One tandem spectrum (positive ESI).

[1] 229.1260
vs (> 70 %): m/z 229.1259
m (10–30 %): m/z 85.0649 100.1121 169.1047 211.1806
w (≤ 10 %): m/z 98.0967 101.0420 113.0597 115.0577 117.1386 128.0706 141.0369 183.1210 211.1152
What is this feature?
The ion is C12H21O2S+. This scan alone may not settle the call. Estimated probability 0.97. It comes off at 113 s.
Peak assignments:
- 229.1259 = precursor
- 211.1152 = C12H19OS+
- 183.1210 = C11H19S+
- 169.1047 = C10H17S+
- 141.0369 = C7H9OS+
- 115.0577 = C6H11S+
- 113.0597 = C6H9O2+
- 101.0420 = C5H9S+
- 85.0649 = C5H9O+

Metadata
Source given for the study: environmental samples
Acquired on: Q Exactive
Preparation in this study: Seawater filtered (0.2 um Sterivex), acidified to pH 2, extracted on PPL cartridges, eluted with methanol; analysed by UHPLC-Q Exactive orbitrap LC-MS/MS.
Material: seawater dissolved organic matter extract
Setting: dark incubation experiment
Extract: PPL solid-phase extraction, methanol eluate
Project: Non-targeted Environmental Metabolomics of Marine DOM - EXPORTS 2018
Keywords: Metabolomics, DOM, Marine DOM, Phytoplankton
